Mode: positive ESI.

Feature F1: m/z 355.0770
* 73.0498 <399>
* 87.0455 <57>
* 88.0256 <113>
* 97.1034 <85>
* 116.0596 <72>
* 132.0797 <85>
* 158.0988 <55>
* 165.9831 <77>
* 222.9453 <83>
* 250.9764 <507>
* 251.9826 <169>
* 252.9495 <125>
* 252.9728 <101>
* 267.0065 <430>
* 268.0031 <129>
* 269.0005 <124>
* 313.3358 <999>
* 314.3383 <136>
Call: Reads as inorganic or metal-containing ion. This scan alone may not settle the call. Retention time: 796 s.

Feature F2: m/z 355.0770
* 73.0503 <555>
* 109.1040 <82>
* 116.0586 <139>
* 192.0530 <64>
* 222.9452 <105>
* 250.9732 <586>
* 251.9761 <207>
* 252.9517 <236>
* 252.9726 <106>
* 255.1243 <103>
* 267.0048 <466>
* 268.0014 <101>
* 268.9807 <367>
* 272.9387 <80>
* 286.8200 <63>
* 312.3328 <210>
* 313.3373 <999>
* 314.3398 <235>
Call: Reads as inorganic or metal-containing ion. This scan alone may not settle the call. Retention time: 796 s.

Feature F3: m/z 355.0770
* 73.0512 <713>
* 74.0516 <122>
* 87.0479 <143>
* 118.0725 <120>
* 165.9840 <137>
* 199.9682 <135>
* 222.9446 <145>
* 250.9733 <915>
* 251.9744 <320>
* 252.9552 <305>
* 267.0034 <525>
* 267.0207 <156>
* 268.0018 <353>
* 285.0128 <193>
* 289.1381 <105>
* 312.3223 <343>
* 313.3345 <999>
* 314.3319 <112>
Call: Reads as inorganic or metal-containing ion. This scan alone may not settle the call. Retention time: 797 s.

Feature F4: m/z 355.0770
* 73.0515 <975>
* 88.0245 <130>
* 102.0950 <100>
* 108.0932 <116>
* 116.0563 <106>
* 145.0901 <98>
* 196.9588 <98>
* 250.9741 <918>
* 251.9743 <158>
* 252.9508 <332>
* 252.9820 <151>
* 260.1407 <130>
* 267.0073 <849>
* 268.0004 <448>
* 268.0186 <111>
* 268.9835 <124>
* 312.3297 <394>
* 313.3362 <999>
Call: Reads as inorganic or metal-containing ion. This scan alone may not settle the call. Retention time: 797 s.

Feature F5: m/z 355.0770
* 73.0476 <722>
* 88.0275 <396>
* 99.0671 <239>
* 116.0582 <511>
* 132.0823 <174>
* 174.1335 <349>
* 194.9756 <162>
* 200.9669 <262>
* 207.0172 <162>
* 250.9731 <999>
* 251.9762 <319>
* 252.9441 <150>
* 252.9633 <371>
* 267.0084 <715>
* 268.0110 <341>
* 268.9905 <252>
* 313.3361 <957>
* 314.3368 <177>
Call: Reads as inorganic or metal-containing ion. This scan alone may not settle the call. Retention time: 798 s.

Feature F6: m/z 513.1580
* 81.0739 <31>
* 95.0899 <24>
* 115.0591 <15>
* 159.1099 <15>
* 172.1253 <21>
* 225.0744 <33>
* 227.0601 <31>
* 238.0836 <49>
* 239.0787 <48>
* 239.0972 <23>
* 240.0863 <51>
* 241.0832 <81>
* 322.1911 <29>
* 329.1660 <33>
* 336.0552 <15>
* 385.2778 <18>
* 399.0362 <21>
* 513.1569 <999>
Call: Formula candidates: C22H29N2O10S+ (score 0.23, explains 67%). Retention time: 811 s.

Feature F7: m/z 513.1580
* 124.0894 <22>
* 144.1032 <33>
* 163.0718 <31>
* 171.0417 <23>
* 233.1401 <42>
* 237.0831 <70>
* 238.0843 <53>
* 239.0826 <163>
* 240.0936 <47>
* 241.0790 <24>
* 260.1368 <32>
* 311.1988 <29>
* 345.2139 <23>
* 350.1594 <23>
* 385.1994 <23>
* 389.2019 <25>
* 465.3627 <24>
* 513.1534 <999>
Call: By mass alone: 144.1032 C7H14NO2+. Retention time: 811 s.

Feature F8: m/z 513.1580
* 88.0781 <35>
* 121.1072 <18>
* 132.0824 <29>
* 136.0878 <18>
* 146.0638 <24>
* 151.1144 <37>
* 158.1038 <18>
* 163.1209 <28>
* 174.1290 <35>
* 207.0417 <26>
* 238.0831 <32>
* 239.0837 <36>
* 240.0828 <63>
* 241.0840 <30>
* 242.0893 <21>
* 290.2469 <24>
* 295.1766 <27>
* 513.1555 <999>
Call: By mass alone: 174.1290 C12H16N+, 136.0878 C7H10N3+, 132.0824 C9H10N+. Retention time: 812 s.

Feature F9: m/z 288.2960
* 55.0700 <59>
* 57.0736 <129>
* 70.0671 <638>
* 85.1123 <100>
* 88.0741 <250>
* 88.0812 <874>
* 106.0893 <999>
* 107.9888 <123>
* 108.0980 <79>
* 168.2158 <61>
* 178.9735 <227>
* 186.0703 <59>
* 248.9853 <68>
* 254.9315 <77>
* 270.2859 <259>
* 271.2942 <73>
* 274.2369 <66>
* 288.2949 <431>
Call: Precursor loses H2O to 270.2859. Retention time: 857 s.

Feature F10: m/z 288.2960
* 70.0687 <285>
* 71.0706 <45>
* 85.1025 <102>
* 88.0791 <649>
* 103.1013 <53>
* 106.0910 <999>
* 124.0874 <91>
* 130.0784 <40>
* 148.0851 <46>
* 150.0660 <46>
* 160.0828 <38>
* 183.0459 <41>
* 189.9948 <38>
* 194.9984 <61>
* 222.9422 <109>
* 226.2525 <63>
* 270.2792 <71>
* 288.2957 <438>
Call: By mass alone: 85.1025 C6H13+. Retention time: 858 s.

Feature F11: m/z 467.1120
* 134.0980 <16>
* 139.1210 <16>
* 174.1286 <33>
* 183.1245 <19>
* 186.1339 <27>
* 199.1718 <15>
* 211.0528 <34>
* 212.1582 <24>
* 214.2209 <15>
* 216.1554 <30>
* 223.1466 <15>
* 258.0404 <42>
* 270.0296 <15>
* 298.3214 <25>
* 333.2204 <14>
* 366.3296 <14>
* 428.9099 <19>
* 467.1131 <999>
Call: By mass alone: 174.1286 C12H16N+, 134.0980 C9H12N+. Retention time: 868 s.

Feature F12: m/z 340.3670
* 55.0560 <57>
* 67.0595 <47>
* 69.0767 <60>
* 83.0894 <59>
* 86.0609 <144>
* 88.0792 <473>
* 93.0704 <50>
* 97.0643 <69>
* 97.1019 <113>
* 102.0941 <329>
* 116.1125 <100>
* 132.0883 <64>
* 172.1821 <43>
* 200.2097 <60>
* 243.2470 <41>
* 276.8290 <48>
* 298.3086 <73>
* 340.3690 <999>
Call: By mass alone: 97.1019 C7H13+, 93.0704 C7H9+, 86.0609 C4H8NO+. Retention time: 878 s.

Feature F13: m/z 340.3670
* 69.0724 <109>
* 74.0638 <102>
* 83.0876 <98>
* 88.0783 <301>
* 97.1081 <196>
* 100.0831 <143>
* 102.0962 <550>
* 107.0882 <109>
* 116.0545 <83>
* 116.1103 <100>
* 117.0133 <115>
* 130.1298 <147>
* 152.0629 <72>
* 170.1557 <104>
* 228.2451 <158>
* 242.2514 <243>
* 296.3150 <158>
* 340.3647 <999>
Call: No confident match or formula. Retention time: 878 s.

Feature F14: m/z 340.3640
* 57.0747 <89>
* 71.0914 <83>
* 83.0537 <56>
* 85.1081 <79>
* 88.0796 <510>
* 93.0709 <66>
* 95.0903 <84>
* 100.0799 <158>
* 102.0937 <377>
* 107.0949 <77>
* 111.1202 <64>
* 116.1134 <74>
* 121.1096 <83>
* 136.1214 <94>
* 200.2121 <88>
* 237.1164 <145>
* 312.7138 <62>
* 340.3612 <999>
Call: By mass alone: 93.0709 C7H9+. Retention time: 879 s.

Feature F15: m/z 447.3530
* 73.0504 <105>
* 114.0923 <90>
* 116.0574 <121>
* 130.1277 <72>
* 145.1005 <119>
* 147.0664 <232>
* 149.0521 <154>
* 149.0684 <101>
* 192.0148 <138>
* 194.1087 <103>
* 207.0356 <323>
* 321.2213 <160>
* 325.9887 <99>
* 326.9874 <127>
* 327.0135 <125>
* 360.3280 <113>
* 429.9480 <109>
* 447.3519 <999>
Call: By mass alone: 114.0923 C6H12NO+. Retention time: 892 s.

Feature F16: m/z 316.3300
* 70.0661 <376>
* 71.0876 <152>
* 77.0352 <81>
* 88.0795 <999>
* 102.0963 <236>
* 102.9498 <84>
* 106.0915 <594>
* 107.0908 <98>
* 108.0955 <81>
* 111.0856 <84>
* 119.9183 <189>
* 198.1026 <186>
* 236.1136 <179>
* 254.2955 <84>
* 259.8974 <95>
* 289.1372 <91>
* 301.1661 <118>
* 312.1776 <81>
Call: By mass alone: 70.0661 C4H8N+. Retention time: 917 s.

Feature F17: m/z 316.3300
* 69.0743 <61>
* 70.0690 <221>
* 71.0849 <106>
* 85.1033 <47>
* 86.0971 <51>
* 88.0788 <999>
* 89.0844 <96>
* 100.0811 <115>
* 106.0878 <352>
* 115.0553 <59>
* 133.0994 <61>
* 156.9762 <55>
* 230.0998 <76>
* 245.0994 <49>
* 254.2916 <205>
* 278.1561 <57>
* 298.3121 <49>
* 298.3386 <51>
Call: By mass alone: 115.0553 C9H7+, 86.0971 C5H12N+. Retention time: 918 s.

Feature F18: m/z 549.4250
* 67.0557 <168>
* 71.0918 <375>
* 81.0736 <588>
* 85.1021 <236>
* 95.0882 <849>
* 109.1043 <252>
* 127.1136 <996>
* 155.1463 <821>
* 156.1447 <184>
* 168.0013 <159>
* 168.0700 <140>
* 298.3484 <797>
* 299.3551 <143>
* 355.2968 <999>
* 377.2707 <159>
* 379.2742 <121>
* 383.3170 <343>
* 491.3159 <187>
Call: By mass alone: 85.1021 C6H13+. Retention time: 960 s.

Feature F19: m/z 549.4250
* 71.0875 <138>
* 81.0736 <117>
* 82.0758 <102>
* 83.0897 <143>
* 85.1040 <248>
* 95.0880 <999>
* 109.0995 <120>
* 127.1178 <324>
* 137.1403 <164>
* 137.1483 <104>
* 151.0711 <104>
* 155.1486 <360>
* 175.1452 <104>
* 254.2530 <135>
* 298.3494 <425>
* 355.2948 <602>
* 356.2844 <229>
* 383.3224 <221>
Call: Unknown. Retention time: 963 s.

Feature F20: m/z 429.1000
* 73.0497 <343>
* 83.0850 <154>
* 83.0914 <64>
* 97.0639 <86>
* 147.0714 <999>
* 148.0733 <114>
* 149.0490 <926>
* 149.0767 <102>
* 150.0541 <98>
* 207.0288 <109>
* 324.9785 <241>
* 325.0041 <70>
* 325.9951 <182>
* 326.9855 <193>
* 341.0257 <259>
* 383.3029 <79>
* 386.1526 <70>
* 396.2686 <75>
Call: Not annotated. Retention time: 967 s.

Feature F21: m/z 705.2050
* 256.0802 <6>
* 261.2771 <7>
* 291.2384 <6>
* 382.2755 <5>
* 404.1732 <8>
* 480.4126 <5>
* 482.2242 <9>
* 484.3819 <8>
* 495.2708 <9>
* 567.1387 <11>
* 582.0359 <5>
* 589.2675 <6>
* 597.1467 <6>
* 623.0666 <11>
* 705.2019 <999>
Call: Ion formula probably C31H38NaO17+. This scan alone may not settle the call. Retention time: 977 s.

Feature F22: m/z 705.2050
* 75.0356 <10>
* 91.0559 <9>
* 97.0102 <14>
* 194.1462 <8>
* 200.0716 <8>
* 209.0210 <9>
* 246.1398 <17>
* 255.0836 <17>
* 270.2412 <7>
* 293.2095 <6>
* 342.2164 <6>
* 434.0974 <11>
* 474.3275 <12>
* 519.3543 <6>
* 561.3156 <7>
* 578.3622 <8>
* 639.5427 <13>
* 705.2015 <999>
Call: Ion formula probably C31H38NaO17+. This scan alone may not settle the call. Retention time: 978 s.

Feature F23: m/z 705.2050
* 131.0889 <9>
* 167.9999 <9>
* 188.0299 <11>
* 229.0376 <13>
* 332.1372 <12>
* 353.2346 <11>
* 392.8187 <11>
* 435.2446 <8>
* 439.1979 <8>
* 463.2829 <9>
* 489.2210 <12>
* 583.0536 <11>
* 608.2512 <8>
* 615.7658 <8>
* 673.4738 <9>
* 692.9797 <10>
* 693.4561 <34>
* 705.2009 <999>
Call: Ion formula probably C31H38NaO17+. This scan alone may not settle the call. Retention time: 979 s.

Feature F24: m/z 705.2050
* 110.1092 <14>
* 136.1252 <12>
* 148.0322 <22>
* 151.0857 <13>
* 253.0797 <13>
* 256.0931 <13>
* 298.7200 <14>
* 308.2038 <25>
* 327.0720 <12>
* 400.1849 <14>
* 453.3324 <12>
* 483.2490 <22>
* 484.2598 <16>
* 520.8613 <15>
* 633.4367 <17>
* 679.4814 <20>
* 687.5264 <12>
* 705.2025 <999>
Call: Ion formula probably C31H38NaO17+. This scan alone may not settle the call. Retention time: 980 s.

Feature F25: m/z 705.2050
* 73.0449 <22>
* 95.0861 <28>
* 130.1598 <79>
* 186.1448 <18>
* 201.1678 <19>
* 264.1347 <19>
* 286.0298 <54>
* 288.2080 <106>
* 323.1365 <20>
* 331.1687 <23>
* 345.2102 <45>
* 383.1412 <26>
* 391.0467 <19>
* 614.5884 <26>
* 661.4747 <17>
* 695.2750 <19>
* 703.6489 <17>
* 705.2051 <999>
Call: Ion formula probably C31H38NaO17+. This scan alone may not settle the call. Retention time: 980 s.

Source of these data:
Organism or sample type: Rhizoctonia solani
MS platform: Xevo G2 Q-Tof
Preparation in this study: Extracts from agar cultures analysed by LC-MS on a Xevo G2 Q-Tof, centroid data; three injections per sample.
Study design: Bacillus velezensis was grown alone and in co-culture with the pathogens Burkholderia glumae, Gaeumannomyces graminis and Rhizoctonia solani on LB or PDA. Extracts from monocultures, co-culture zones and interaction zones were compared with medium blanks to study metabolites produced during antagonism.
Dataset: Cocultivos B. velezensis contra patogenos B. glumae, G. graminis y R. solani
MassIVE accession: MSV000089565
